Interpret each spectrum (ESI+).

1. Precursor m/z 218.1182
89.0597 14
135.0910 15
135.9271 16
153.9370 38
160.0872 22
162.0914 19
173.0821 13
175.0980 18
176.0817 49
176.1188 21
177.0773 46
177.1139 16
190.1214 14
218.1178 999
Tentative composition C13H16NO2+. (p = 0.67). Elutes at 5.7 min.
Fragment ions: 218.1178 = C13H16NO2+ (precursor); 190.1214 = C12H16NO+; 162.0914 = C10H12NO+

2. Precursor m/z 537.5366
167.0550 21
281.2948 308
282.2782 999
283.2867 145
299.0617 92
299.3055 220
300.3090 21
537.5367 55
Likely N-[2-(hexadecanoylamino)ethyl]hexadecanamide, CCCCCCCCCCCCCCCC(=O)NCCNC(=O)CCCCCCCCCCCCCCC or a close isomer (C34H68N2O2, [M+H]+). Class: Fatty Acyls. (p = 0.73). Elutes at 5.7 min.
Fragment ions: 537.5367 = C34H69N2O2+ (precursor); 299.3055 = C18H39N2O+; 282.2782 = C18H36NO+; 281.2948 = C18H37N2+
Ranked candidates for C34H68N2O2 [M+H]+: N-[2-(hexadecanoylamino)ethyl]hexadecanamide, CCCCCCCCCCCCCCCC(=O)NCCNC(=O)CCCCCCCCCCCCCCC, p=0.73; 2-hexyl-N-[2-(2-hexyldecanoylamino)ethyl]decanamide, CCCCCCCCC(CCCCCC)C(=O)NCCNC(=O)C(CCCCCC)CCCCCCCC, p=0.04; not listed, p=0.23

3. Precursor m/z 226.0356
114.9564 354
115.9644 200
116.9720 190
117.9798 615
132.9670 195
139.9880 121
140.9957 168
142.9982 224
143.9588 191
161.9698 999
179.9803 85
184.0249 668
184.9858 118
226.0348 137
Likely inorganic or metal-containing ion. (p = 0.80). Elutes at 5.8 min.

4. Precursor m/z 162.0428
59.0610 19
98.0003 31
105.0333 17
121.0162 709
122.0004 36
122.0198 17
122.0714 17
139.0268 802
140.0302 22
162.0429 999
Likely calcium adduct ion: CaC2H10N4O2+. (p = 0.67). Elutes at 5.8 min.

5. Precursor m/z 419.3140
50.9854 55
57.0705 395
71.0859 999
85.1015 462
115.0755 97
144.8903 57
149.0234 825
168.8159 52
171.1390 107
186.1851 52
Tentative composition C26H43O4+. This ion alone may not settle the call. (p = 0.58). Elutes at 5.8 min.
Fragment ions: 171.1390 = C10H19O2+; 149.0234 = C8H5O3+; 115.0755 = C6H11O2+; 85.1015 = C6H13+; 71.0859 = C5H11+; 57.0705 = C4H9+

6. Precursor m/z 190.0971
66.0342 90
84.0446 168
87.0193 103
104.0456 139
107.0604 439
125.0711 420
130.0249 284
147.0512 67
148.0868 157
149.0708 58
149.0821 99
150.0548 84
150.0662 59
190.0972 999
Ion C10H12N3O+, likely [M+H]+ of C10H11N3O; structure open. A better scan would help confirm this. (p = 0.82). Elutes at 5.8 min.
Fragment ions: 190.0972 = C10H12N3O+ (precursor); 150.0662 = C7H8N3O+; 149.0708 = C8H9N2O+; 148.0868 = C8H10N3+; 125.0711 = C6H9N2O+; 107.0604 = C6H7N2+; 84.0446 = C4H6NO+; 66.0342 = C4H4N+
Ranked candidates for C10H11N3O [M+H]+: Cc1cc(C)n2c(=O)cc(C)nc2n1 (in silico), p=0.18; not listed, p=0.82

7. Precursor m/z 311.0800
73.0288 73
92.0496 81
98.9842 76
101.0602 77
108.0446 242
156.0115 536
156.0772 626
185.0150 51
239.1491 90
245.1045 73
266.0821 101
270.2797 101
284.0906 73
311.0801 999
Likely Sulfadimethoxine, COc1cc(NS(=O)(=O)c2ccc(N)cc2)nc(OC)n1 or a close isomer (C12H14N4O4S, [M+H]+). Class: Benzene and substituted derivatives. (p = 0.84). Elutes at 5.9 min.
Fragment ions: 311.0801 = C12H15N4O4S+ (precursor); 245.1045 = C12H13N4O2+; 156.0772 = C6H10N3O2+; 156.0115 = C6H6NO2S+; 108.0446 = C6H6NO+; 101.0602 = C5H9O2+; 92.0496 = C6H6N+; 73.0288 = C3H5O2+
Ranked candidates for C12H14N4O4S [M+H]+: Sulfadimethoxine, COc1cc(NS(=O)(=O)c2ccc(N)cc2)nc(OC)n1, p=0.49; sulphamoprine, COc1cc(OC)nc(NS(=O)(=O)c2ccc(N)cc2)n1, p=0.19; Sulfadoxine, COc1ncnc(NS(=O)(=O)c2ccc(N)cc2)c1OC, p=0.07; not listed, p=0.25

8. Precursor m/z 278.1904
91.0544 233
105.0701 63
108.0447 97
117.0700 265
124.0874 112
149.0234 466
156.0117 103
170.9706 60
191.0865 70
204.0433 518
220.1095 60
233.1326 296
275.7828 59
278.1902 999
Ion formula C20H24N+; adduct and structure open. Elutes at 5.9 min.

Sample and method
Acquired on: Q Exactive
Run type: standard
Material: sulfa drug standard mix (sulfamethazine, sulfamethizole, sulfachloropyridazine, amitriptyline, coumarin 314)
Study: ONR RatStudy
Keywords: Sleep Deprivation
